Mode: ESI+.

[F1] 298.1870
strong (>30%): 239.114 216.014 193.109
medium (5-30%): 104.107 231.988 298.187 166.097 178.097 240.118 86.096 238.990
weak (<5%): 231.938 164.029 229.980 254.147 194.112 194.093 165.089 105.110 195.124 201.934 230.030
Neutral losses: C3H9N to 239.114. Tentative composition C13H24N5O3+. Likely class: Carboxylic acids and derivatives. A better scan would help confirm this. It comes off at 0.2 min.
Structure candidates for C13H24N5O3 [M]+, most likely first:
- Diphthamide, C[N+](C)(C)C(CCc1nc(CC(N)C(=O)O)c[nH]1)C(N)=O (0.16)
- something else (0.84)

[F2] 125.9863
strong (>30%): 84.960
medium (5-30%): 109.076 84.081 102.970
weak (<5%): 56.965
Reads as inorganic or metal-containing ion. It comes off at 0.2 min.

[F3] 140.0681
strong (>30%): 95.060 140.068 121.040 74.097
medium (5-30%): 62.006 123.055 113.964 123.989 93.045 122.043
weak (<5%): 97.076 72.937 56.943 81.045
The ion is C5H11NNaO2+. This ion alone may not settle the call. Much of the strong signal is not assigned to this ion. It comes off at 0.2 min.

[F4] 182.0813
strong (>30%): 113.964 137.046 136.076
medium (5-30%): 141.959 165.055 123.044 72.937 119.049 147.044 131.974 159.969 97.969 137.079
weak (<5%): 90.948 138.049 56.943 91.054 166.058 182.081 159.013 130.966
Neutral losses: NH3 to 165.055, H2O + NH3 to 147.044, CH2O2 to 136.076. Main product ions: 165.055 C9H9O3+, 136.076 C8H10NO+, 123.044 C7H7O2+, 119.049 C8H7O+. The ion is C9H12NO3+. It comes off at 0.3 min.

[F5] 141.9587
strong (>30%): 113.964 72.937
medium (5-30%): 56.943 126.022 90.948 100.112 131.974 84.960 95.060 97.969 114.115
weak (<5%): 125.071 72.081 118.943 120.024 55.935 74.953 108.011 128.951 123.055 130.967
Reads as inorganic or metal-containing ion. It comes off at 0.3 min.

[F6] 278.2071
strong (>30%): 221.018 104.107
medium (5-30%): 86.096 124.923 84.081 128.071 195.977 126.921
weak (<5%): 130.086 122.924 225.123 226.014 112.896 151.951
Tentative composition C12H28N3O4+. This ion alone may not settle the call. Much of the strong signal is not assigned to this ion. It comes off at 0.2 min.

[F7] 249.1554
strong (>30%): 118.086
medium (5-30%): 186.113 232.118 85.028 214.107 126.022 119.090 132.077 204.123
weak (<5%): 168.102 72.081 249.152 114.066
By mass alone: 118.086 C5H12NO2+, 85.028 C4H5O2+. Formula candidates: C9H21N4O4+, score 0.13. It comes off at 0.3 min.

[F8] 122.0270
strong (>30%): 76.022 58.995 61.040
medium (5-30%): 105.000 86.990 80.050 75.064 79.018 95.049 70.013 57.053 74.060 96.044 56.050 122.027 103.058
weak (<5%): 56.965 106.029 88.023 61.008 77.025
Neutral losses: NH3 to 105.000, H2O + NH3 to 86.990, CH2O2 to 76.022. [M+H]+ of C3H7NO2S, probably Cysteine, NC(CS)C(=O)O. Likely class: Carboxylic acids and derivatives. It comes off at 0.3 min.
Structure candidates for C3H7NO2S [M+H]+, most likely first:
- Cysteine, NC(CS)C(=O)O (0.76)
- something else (0.24)

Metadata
Organism: Mus sp.
MS platform: Q Exactive
Sample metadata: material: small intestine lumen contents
Study: Mice GI lumen contents
Keywords: Metabolomics, Mice, Mice GI contents
